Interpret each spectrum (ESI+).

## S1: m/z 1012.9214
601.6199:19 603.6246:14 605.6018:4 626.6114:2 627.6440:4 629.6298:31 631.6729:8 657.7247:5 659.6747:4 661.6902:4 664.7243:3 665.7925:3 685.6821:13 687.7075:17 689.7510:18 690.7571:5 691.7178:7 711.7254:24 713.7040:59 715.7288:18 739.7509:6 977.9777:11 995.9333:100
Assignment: Ion formula C65H122NO6+; adduct and structure open. A better scan would help confirm this. Retention 4391 s.

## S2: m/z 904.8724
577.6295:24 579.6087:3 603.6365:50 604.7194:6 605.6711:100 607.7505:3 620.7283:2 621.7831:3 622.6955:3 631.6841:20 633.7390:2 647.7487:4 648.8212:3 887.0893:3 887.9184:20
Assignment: Tentative composition C58H114NO5+. A better scan would help confirm this. Retention 4405 s.

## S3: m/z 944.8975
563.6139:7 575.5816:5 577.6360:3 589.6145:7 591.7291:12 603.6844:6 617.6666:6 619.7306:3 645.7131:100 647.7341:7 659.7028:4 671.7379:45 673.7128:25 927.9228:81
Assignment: Tentative composition C61H118NO5+. A better scan would help confirm this. Retention 4409 s.

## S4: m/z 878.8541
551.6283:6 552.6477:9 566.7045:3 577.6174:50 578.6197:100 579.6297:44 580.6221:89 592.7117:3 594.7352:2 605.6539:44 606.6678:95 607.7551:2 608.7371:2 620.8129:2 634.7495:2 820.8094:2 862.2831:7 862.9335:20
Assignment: Tentative composition C56H112NO5+. A better scan would help confirm this. Retention 4397 s.

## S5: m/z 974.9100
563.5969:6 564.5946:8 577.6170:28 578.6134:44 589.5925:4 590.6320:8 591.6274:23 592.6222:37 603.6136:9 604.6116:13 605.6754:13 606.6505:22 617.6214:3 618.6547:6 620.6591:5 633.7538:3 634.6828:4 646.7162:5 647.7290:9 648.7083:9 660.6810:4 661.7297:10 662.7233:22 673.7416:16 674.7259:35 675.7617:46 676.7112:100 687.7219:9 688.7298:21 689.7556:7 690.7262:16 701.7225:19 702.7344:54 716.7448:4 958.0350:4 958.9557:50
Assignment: Tentative composition C62H120NO6+. Retention 4400 s.

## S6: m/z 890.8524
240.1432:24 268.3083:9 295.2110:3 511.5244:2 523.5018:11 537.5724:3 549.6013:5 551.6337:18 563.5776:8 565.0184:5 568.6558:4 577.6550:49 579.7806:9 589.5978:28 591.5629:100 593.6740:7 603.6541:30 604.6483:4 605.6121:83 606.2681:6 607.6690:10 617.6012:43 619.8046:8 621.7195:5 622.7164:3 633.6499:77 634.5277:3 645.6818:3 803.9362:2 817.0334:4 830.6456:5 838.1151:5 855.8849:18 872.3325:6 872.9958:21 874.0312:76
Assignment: Tentative composition C57H112NO5+. Retention 4402 s.

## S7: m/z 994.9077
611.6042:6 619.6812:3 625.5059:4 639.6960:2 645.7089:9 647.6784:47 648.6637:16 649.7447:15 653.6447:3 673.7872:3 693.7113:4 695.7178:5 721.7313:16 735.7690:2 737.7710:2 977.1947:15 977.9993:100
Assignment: Tentative composition C65H118NO5+. The selected precursor is its M+2 isotope peak. Retention 4399 s.

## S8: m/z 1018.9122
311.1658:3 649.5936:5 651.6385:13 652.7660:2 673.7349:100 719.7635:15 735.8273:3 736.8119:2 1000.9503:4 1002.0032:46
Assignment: Tentative composition C67H120NO5+. A better scan would help confirm this. Retention 4392 s.

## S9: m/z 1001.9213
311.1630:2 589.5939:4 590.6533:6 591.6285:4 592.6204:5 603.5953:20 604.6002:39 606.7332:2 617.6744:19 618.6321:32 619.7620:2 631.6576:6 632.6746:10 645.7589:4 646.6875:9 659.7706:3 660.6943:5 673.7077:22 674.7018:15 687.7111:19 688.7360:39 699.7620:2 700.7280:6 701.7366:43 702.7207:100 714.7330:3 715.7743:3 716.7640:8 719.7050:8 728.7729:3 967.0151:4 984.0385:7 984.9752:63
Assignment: Tentative composition C63H121N2O6+. This ion alone may not settle the call. Retention 4394 s.

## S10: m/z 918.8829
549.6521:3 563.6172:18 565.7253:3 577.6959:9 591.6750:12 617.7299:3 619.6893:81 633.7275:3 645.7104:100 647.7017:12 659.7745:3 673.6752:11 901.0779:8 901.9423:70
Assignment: Tentative composition C59H116NO5+. A better scan would help confirm this. Retention 4408 s.

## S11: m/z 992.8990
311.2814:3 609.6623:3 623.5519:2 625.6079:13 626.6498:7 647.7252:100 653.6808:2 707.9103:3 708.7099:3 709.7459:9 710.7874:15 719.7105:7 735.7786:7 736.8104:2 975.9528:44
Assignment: Tentative composition C65H118NO5+. A better scan would help confirm this. Retention 4390 s.

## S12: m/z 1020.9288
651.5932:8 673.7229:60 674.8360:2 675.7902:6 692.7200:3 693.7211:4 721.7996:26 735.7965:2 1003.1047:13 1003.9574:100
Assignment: Tentative composition C67H122NO5+. A better scan would help confirm this. Retention 4403 s.

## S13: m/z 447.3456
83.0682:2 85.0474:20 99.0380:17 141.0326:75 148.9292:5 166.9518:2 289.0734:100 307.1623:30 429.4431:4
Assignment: Tentative composition C28H47O4+. A better scan would help confirm this. Some main peaks are unassigned, so the spectrum may be mixed. Retention 4397 s.

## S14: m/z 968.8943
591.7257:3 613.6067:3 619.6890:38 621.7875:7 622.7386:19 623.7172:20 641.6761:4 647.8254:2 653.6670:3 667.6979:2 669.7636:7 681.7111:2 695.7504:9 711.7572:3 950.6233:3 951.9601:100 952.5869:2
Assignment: Tentative composition C63H118NO5+. A better scan would help confirm this. Some main peaks are unassigned, so the spectrum may be mixed. Retention 4396 s.

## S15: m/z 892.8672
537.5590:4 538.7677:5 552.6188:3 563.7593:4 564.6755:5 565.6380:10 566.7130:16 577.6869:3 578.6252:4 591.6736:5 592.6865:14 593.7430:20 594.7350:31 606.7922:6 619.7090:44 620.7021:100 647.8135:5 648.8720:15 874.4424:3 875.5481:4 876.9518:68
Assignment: Tentative composition C57H114NO5+. Retention 4408 s.

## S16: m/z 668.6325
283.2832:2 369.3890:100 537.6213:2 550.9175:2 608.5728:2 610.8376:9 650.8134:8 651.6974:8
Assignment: Tentative composition C45H82NO2+. A better scan would help confirm this. Some main peaks are unassigned, so the spectrum may be mixed. Retention 4387 s.

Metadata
Organism or sample type: Homo sapiens
Acquired on: LTQ Orbitrap Velos
Sample: method: lipidomics, positive mode; material: Calu-3 2B4 cells; treatment: MERS-CoV expressing RFP infection; time: 0 hours
Project: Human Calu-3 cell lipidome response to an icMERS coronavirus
